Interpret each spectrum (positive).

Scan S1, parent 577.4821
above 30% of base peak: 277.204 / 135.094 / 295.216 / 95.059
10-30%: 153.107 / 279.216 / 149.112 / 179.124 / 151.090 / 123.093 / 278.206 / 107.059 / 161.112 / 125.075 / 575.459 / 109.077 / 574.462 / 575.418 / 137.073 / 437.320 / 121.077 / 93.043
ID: Low-mass fragments fit 109.077 C6H9N2+. Eluted at 425 s.

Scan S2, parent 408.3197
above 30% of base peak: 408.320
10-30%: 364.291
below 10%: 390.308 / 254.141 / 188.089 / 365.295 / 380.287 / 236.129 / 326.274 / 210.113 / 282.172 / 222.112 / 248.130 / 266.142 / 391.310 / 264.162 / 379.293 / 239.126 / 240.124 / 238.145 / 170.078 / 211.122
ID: Neutral losses: H2O to 390.308, C2H4 to 380.287. Eluted at 438 s.

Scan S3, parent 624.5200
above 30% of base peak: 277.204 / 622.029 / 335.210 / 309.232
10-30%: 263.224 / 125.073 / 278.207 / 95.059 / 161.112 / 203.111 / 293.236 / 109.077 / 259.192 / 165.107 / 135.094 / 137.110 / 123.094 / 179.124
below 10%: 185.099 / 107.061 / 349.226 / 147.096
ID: Low-mass fragments fit 109.077 C6H9N2+, 107.061 C6H7N2+. Eluted at 423 s.

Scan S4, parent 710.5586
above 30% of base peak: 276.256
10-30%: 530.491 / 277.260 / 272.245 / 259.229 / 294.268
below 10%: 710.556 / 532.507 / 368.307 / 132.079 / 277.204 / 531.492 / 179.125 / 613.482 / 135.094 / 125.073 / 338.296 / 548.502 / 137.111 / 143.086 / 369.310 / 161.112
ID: Ion formula probably C41H76NO8+. This scan alone may not settle the call. Eluted at 428 s.

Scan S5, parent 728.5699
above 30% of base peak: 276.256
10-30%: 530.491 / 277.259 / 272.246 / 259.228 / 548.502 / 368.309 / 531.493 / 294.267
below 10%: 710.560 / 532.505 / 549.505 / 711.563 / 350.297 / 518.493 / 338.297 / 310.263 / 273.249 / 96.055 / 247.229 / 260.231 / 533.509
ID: Ion formula probably C41H78NO9+. This scan alone may not settle the call. Some main peaks are unassigned, so the spectrum may be mixed. Eluted at 429 s.

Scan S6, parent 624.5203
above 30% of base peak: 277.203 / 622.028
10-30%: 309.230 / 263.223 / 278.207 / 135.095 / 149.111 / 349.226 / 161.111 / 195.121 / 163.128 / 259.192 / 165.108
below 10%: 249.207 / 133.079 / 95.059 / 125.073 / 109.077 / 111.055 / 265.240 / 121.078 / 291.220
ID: Low-mass fragments fit 111.055 C5H7N2O+, 109.077 C6H9N2+. Eluted at 438 s.

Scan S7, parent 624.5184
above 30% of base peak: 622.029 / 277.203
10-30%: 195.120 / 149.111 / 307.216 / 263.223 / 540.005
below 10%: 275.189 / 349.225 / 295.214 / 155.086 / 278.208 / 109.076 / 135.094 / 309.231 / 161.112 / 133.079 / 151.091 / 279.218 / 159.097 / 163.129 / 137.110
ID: Low-mass fragments fit 155.086 C12H11+, 109.076 C6H9N2+. Eluted at 428 s.

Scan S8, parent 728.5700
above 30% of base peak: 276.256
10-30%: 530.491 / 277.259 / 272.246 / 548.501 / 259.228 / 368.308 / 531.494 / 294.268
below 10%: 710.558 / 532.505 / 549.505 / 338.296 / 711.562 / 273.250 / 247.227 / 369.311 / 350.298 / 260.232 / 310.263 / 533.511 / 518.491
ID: Ion formula probably C41H78NO9+. This scan alone may not settle the call. Some main peaks are unassigned, so the spectrum may be mixed. Eluted at 426 s.

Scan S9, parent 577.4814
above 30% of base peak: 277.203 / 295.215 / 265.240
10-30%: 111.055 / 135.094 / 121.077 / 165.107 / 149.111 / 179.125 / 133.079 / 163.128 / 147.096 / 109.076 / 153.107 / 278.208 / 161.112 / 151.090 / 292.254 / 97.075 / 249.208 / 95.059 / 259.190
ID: Low-mass fragments fit 111.055 C5H7N2O+, 109.076 C6H9N2+. Eluted at 424 s.

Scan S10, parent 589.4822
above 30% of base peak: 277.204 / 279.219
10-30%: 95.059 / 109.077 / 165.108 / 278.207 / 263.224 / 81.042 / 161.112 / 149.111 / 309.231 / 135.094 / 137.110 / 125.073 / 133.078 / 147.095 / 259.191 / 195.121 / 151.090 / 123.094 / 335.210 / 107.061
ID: Low-mass fragments fit 109.077 C6H9N2+. Eluted at 423 s.

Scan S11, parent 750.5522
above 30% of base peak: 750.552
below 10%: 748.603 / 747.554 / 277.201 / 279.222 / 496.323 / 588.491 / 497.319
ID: Ion formula probably C43H76NO9+. This scan alone may not settle the call. Eluted at 426 s.

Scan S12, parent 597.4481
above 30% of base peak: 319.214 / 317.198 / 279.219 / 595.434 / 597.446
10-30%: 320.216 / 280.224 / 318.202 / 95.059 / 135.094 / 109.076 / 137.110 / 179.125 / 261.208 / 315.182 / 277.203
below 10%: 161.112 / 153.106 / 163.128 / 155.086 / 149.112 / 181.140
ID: Low-mass fragments fit 155.086 C12H11+, 109.076 C6H9N2+. Eluted at 431 s.

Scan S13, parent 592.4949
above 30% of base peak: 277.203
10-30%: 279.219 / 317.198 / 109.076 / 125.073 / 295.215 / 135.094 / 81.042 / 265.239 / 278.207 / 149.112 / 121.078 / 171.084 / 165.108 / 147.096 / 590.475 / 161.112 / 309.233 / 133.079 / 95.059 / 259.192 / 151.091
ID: Low-mass fragments fit 109.076 C6H9N2+. Eluted at 440 s.

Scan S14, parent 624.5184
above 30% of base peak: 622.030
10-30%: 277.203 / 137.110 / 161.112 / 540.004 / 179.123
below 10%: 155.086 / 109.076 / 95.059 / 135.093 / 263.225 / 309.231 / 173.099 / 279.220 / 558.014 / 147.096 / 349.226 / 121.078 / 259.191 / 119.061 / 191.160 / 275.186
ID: Low-mass fragments fit 155.086 C12H11+, 109.076 C6H9N2+. Eluted at 431 s.

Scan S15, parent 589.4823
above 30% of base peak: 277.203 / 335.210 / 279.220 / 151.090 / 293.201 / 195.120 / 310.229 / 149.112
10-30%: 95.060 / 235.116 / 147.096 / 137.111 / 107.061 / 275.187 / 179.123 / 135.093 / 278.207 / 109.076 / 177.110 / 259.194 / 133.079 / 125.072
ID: Low-mass fragments fit 109.076 C6H9N2+, 95.060 C5H7N2+. Eluted at 425 s.

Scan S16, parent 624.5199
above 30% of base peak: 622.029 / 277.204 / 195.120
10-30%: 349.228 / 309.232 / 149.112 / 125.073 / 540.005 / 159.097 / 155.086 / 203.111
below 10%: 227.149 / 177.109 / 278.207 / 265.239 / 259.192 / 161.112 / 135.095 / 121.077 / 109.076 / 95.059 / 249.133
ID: Low-mass fragments fit 155.086 C12H11+, 109.076 C6H9N2+. Eluted at 439 s.

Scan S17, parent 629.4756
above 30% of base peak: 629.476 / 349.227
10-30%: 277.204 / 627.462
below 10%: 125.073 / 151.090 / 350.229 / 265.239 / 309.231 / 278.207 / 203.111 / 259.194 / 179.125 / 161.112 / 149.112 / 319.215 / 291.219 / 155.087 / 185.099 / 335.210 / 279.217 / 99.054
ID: Unknown. Eluted at 435 s.

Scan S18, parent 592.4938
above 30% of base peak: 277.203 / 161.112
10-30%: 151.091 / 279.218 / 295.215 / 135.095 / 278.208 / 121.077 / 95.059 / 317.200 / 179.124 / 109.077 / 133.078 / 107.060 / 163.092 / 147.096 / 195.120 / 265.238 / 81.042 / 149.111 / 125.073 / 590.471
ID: Low-mass fragments fit 107.060 C6H7N2+. Eluted at 437 s.

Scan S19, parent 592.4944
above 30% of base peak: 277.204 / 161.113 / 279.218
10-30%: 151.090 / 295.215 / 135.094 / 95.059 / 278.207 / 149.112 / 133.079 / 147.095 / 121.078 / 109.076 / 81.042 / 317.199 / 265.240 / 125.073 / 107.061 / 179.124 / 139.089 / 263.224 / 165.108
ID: Low-mass fragments fit 109.076 C6H9N2+. Eluted at 438 s.

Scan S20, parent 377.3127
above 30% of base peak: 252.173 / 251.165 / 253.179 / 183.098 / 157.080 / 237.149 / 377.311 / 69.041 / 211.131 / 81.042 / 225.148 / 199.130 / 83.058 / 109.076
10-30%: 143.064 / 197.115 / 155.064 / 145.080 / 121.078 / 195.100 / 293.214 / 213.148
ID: Low-mass fragments fit 109.076 C6H9N2+. Eluted at 437 s.

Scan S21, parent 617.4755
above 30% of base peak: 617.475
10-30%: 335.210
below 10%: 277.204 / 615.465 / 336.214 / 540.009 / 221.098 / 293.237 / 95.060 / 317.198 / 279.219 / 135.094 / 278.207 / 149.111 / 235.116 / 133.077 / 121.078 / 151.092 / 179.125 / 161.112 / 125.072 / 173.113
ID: Low-mass fragments fit 125.072 C6H9N2O+, 95.060 C5H7N2+. Eluted at 424 s.

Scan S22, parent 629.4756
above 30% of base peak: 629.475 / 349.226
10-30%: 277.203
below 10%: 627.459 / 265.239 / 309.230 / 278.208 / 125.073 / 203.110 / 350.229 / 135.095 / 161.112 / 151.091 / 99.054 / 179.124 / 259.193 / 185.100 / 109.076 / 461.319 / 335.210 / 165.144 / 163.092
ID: Low-mass fragments fit 109.076 C6H9N2+, 99.054 C4H7N2O+. Eluted at 436 s.

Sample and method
Source given for the study: Several mushrooms species
Acquired on: impact HD
Setting: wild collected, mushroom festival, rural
Material: mushroom fruiting body tissue
Extract: methanol
Study: Mount Pisgah Mushrooms 2019 Samples
MassIVE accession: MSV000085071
